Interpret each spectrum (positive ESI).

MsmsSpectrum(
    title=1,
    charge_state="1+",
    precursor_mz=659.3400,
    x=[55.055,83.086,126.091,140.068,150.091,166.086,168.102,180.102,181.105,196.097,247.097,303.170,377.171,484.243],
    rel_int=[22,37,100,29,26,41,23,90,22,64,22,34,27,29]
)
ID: By mass alone: 83.086 C6H11+, 55.055 C4H7+. Eluted at 3.6 min.

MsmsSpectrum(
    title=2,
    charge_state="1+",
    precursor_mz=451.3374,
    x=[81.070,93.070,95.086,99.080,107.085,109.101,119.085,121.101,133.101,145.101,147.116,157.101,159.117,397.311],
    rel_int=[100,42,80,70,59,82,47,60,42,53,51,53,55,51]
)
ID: By mass alone: 159.117 C12H15+, 157.101 C12H13+, 147.116 C11H15+, 145.101 C11H13+, 119.085 C9H11+, 109.101 C8H13+, 107.085 C8H11+, 95.086 C7H11+, 93.070 C7H9+, 81.070 C6H9+. Candidate ion formulas, none certain: C22H47N2O7+ 0.10. Eluted at 3.6 min.

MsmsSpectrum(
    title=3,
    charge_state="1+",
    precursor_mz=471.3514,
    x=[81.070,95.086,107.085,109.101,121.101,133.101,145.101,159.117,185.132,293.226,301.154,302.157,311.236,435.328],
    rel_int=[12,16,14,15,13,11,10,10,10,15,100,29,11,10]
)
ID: Tentative composition C24H47N4O5+. This spectrum alone may not be enough to confirm it. Eluted at 3.6 min.

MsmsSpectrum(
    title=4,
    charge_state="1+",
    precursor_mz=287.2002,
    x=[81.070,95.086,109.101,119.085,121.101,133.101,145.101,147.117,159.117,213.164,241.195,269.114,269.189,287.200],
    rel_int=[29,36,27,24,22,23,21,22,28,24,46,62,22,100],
    annotation=["C6H9+","C7H11+","C8H13+","C9H11+","","","C11H13+","C11H15+","C12H15+","C16H21+ (loss of C3H6O2)","C18H25+ (loss of CH2O2)","","C19H25O+ (loss of H2O)","C19H27O2+ (precursor)"]
)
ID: The ion is C19H27O2+. Eluted at 3.6 min.

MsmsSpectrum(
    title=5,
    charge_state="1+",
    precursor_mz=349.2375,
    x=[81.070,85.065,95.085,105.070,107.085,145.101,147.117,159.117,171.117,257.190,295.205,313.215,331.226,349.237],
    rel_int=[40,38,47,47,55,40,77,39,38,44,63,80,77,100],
    annotation=["C6H9+","C5H9O+","C7H11+","C8H9+","C8H11+","C11H13+","C11H15+","C12H15+","C13H15+","C18H25O+ (loss of C3H8O3)","C21H27O+ (loss of 3 H2O)","C21H29O2+ (loss of 2 H2O)","C21H31O3+ (loss of H2O)","C21H33O4+ (precursor)"]
)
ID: Tentatively Alfadolone, CC12CC(=O)C3C(CCC4CC(O)CCC43C)C1CCC2C(=O)CO or a related isomer (C21H32O4, [M+H]+). Eluted at 3.7 min.
Chance of each structure for C21H32O4 [M+H]+: Alfadolone, CC12CC(=O)C3C(CCC4CC(O)CCC43C)C1CCC2C(=O)CO 45% | CC(=O)C1(O)CCC2C3CCC4CC(O)CCC4(C)C3C(=O)CC21C 20% | CC(=O)C1CCC2C3CCC4CC(O)C(O)CC4(C)C3C(=O)CC12C 7% | not listed 28%

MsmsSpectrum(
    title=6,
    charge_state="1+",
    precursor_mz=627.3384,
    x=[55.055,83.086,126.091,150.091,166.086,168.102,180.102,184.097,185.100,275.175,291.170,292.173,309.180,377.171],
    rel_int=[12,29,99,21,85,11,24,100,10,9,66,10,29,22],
    annotation=["C4H7+","C6H11+","C7H12NO+","C9H12NO+","C9H12NO2+","C9H14NO2+","C10H14NO2+","C9H14NO3+","","C16H23N2O2+","C16H23N2O3+","","C16H25N2O4+","C19H25N2O6+"]
)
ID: Ion C33H47N4O8+, likely [M+H]+ of C33H46N4O8; structure open. Class: Tetrapyrroles and derivatives. Eluted at 3.7 min.

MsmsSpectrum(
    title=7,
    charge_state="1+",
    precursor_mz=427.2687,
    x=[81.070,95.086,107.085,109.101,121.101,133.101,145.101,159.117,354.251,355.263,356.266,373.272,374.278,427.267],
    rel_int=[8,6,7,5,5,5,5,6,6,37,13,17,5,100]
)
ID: Tentative composition C21H40NaO7+. Another ion of the same compound would help confirm this. Eluted at 3.7 min.

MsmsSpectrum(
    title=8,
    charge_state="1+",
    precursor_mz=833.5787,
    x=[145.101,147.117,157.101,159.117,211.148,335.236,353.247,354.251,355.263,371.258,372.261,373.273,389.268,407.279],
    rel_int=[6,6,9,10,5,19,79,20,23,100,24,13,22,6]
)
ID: By mass alone: 159.117 C12H15+, 157.101 C12H13+, 147.117 C11H15+, 145.101 C11H13+. Eluted at 3.7 min.

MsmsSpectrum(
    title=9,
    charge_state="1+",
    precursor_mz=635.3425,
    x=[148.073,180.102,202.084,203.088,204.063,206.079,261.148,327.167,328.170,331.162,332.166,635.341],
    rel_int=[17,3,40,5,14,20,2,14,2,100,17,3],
    annotation=["C7H11NNaO+","","C10H13NNaO2+","","C9H11NNaO3+","C9H13NNaO3+","","","","","","C33H48N4NaO7+ (precursor)"]
)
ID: Tentative composition C33H48N4NaO7+. Another ion of the same compound would help confirm this. Eluted at 3.7 min.

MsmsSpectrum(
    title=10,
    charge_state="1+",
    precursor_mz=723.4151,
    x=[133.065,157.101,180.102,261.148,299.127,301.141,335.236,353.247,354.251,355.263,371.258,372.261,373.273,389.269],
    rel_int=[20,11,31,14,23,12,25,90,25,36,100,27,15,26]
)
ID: By mass alone: 157.101 C12H13+. Eluted at 3.7 min.

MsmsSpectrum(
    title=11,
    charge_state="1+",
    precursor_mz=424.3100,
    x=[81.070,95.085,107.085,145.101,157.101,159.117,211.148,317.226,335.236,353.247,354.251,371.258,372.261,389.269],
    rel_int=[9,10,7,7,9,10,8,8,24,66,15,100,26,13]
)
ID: By mass alone: 159.117 C12H15+, 157.101 C12H13+, 145.101 C11H13+, 107.085 C8H11+, 95.085 C7H11+, 81.070 C6H9+. Eluted at 3.7 min.

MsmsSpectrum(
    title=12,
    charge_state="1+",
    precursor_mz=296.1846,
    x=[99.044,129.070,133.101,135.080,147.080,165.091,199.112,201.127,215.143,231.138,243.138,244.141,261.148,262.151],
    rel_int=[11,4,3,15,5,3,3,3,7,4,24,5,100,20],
    annotation=["C5H7O2+","C10H9+","","C9H11O+","C10H11O+","","","","C15H19O+ (loss of CH7NO3)","","C16H19O2+ (loss of 2 H2O + NH3)","","C16H21O3+ (loss of H2O + NH3)",""]
)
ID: Tentative composition C16H26NO4+. Eluted at 3.7 min.

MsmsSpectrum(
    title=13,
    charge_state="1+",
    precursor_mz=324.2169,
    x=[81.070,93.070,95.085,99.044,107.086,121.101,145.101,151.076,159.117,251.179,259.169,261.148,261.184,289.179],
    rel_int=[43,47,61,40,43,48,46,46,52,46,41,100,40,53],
    annotation=["C6H9+","C7H9+","C7H11+","C5H7O2+","C8H11+","","C11H13+","C9H11O2+","C12H15+","","C17H23O2+ (loss of CH7NO2)","C16H21O3+ (loss of C2H9NO)","C17H25O2+ (loss of CH5NO2)","C18H25O3+ (loss of H2O + NH3)"]
)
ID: The ion is C18H30NO4+. This scan alone may not settle the call. Eluted at 3.7 min.

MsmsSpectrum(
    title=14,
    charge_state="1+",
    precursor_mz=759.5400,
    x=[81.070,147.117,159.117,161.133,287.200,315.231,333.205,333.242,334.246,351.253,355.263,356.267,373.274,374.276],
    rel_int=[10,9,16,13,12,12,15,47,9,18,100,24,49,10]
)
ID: By mass alone: 161.133 C12H17+, 159.117 C12H15+, 147.117 C11H15+, 81.070 C6H9+. Eluted at 3.7 min.

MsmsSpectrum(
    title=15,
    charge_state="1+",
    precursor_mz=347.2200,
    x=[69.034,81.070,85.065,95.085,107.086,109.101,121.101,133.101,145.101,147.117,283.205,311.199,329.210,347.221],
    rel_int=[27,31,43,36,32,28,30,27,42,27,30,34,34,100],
    annotation=["C4H5O+","C6H9+","C5H9O+","C7H11+","C8H11+","C8H13+","","","C11H13+","C11H15+","C20H27O+ (loss of CH2O2 + H2O)","C21H27O2+ (loss of 2 H2O)","C21H29O3+ (loss of H2O)","C21H31O4+ (precursor)"]
)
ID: Ion C21H31O4+, likely [M+H]+ of C21H30O4; structure open. Eluted at 3.7 min.

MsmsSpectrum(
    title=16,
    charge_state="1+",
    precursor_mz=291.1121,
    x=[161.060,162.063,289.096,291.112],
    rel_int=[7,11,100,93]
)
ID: Candidate ion formulas, none certain: C18H15N2O2+ 0.86. The first would be C18H14N2O2 as [M+H]+. Eluted at 3.7 min.

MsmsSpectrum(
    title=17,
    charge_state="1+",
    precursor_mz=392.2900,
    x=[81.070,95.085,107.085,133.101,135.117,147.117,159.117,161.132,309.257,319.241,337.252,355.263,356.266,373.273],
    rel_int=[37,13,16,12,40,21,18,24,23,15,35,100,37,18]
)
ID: Tentative composition C24H39O4+. The selected precursor is its M+1 isotope peak. Eluted at 3.7 min.

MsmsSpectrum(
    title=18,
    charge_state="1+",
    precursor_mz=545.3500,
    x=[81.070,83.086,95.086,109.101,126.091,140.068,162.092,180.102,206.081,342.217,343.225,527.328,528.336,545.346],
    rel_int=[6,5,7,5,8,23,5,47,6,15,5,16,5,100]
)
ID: By mass alone: 126.091 C7H12NO+, 109.101 C8H13+, 95.086 C7H11+, 83.086 C6H11+, 81.070 C6H9+. Eluted at 3.7 min.

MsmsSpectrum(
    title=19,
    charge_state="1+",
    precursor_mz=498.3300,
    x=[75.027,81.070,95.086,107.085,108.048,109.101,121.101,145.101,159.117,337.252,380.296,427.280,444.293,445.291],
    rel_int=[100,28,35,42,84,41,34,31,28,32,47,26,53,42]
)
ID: By mass alone: 159.117 C12H15+, 145.101 C11H13+, 109.101 C8H13+, 107.085 C8H11+, 95.086 C7H11+, 81.070 C6H9+. Eluted at 3.8 min.

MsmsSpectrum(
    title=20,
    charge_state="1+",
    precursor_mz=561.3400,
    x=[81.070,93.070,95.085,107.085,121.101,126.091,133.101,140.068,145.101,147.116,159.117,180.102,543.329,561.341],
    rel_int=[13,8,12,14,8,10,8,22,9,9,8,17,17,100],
    annotation=["C6H9+","C7H9+","C7H11+","C8H11+","","","","","C11H13+","C11H15+","C12H15+","","C30H48NaO7+ (loss of H2O)","C30H50NaO8+ (precursor)"]
)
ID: Tentative composition C30H50NaO8+. This scan alone may not settle the call. Eluted at 3.8 min.

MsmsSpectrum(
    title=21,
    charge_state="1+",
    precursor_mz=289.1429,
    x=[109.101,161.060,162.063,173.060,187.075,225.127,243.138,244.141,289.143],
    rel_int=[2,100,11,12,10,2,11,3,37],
    annotation=["","C10H9O2+","","C11H9O2+","C12H11O2+","","C16H19O2+ (loss of CH2O2)","","C17H21O4+ (precursor)"]
)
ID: Tentatively CC1(C(=O)O)CCCC2(C)c3ccc(O)cc3C(=O)CC12 (C17H20O4, [M+H]+). Eluted at 3.8 min.
Chance of each structure for C17H20O4 [M+H]+: CC1(C(=O)O)CCCC2(C)c3ccc(O)cc3C(=O)CC12 65% | CC1(C(=O)O)CCCC2(C)c3cc(O)ccc3C(=O)CC12 (in silico) 3% | not listed 32%

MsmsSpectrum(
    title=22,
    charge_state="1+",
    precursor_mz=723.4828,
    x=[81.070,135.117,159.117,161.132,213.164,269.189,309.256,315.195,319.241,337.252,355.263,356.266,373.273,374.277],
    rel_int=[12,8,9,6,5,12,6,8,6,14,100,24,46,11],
    annotation=["C6H9+","C10H15+","C12H15+","C12H17+","C16H21+","C19H25O+","","C20H27O3+","","","C24H35O2+","","",""]
)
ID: Tentative composition C42H68NaO8+. Another ion of the same compound would help confirm this. Eluted at 3.8 min.

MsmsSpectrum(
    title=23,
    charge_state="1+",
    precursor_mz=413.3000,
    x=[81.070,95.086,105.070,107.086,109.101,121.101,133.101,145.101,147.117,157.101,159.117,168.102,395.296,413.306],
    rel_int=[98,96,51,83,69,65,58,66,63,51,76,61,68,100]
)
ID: By mass alone: 159.117 C12H15+, 157.101 C12H13+, 147.117 C11H15+, 145.101 C11H13+, 109.101 C8H13+, 107.086 C8H11+, 105.070 C8H9+, 95.086 C7H11+, 81.070 C6H9+. Candidate ion formulas, none certain: C22H41N2O5+ 0.49. Eluted at 3.8 min.

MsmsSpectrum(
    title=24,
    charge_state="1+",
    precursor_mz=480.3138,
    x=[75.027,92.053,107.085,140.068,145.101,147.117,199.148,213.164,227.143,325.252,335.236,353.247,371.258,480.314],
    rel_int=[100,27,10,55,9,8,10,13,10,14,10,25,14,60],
    annotation=["C3H7S+","C3H10NS+","C8H11+","","C11H13+","C11H15+","C15H19+","C16H21+","C16H19O+","C23H33O+","C24H31O+","C24H33O2+","C24H35O3+","C27H46NO4S+ (precursor)"]
)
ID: Tentative composition C27H46NO4S+. Eluted at 3.8 min.
Chance of each structure for C27H45NO4S [M+H]+: CSCCNC(=O)CCC(C)C1CCC2C3C(O)CC4CC(O)CCC4(C)C3CC(=O)C12C (in silico) 17% | not listed 83%

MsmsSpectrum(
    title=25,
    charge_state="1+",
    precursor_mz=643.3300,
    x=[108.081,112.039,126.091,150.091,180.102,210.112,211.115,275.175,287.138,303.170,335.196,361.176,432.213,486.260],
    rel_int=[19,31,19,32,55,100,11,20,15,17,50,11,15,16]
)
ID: By mass alone: 112.039 C5H6NO2+, 108.081 C7H10N+. Eluted at 3.8 min.

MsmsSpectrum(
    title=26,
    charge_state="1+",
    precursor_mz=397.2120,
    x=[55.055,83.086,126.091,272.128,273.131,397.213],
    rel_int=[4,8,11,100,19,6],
    annotation=["","C6H11+","C7H12NO+","C16H18NO3+","","C23H29N2O4+ (precursor)"]
)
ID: Tentative composition C23H29N2O4+. Eluted at 3.8 min.

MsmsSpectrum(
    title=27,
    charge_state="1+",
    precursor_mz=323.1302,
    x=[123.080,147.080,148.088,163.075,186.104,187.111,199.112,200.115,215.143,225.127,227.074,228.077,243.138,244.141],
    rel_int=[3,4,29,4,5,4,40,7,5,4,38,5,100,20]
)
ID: Candidate ion formulas, none certain: C17H23O4S+ 0.13. Eluted at 3.8 min.

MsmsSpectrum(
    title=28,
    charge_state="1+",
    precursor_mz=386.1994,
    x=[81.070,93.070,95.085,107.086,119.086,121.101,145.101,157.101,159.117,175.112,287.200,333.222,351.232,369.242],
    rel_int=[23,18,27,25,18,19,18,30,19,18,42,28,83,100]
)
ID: By mass alone: 159.117 C12H15+, 157.101 C12H13+, 145.101 C11H13+, 119.086 C9H11+, 107.086 C8H11+, 95.085 C7H11+, 93.070 C7H9+, 81.070 C6H9+. Eluted at 3.8 min.

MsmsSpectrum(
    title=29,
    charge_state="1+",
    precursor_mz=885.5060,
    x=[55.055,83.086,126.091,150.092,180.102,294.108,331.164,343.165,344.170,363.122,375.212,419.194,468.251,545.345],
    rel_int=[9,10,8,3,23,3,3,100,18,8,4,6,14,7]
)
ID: By mass alone: 83.086 C6H11+, 55.055 C4H7+. Eluted at 3.8 min.

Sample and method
Source: Rattus norvegicus
Mass spectrometer: Q Exactive
Preparation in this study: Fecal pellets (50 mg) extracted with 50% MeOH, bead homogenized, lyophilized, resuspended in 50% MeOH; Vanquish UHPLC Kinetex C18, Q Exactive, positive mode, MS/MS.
Run details: material: feces
Study: ONR RatStudy
